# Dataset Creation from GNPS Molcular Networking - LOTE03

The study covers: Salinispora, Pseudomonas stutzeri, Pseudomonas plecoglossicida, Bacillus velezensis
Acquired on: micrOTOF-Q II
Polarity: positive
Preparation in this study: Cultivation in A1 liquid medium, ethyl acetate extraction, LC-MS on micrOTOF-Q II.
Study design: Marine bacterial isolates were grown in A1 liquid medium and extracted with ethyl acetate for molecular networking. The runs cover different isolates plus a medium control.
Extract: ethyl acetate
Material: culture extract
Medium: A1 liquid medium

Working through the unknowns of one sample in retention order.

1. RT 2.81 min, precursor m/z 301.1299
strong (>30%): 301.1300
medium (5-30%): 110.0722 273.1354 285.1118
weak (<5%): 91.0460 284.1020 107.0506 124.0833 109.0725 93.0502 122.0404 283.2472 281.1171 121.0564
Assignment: Neutral losses: NH3 to 284.1020, CO to 273.1354.

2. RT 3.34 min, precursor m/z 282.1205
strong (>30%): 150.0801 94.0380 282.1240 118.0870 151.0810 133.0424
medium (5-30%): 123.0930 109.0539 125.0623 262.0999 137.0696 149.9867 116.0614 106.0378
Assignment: Tentative formulas, best first: C11H16N5O4+, score 0.40. Small ions: 123.0930 C7H11N2+, 118.0870 C5H12NO2+.

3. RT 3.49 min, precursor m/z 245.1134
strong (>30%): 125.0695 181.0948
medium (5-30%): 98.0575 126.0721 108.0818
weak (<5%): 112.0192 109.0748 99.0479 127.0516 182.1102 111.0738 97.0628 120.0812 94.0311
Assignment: Tentative formulas, best first: C10H17N2O5+, score 0.21. Neutral losses: CH2O2 + H2O to 181.0948. Small ions: 108.0818 C7H10N+.

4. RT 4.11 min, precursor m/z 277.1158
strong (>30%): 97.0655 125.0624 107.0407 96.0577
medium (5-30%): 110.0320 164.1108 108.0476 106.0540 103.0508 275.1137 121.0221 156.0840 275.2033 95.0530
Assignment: Best ion formula, uncertain: C14H17N2O4+. This scan alone may not settle the call.

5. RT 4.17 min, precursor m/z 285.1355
strong (>30%): 285.1327 [C15H17N4O2+ precursor] 110.0718 [C5H8N3+]
medium (5-30%): 103.0512 [C3H7N2O2+] 107.0482 [C7H7O+] 113.0231 120.0766 [C3H10N3O2+] 257.1406 [C14H17N4O+ (loss of CO)] 268.1105 [C15H14N3O2+ (loss of NH3)] 93.0388 269.1157
weak (<5%): 95.0475 266.1273 144.0431 99.0231
Assignment: Best ion formula, uncertain: C15H17N4O2+. This scan alone may not settle the call. Estimated probability 0.76.
Possible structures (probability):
0.24 Phe-his, NC(Cc1ccccc1)C(=O)NC(Cc1cnc[nH]1)C(=O)O as [M+H-H2O]+
0.23 CYCLO(-HIS-PHE), O=C1NC(Cc2cnc[nH]2)C(=O)NC1Cc1ccccc1 as [M+H]+
0.53 not listed

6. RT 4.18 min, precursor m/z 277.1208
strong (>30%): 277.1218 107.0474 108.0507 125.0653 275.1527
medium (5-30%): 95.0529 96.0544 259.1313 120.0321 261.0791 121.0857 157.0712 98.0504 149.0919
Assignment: Best ion formula, uncertain: C14H17N2O4+. This scan alone may not settle the call. Much of the strong signal is not assigned to this ion.

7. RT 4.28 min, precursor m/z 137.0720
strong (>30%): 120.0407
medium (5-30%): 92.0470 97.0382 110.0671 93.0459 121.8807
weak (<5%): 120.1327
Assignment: Composition C7H9N2O+; not identified further. Much of the strong signal is not assigned to this ion.

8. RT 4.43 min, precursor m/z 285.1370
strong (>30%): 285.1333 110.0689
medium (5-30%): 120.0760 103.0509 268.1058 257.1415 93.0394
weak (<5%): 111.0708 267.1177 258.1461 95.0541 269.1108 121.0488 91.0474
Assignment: Best ion formula, uncertain: C15H17N4O2+.
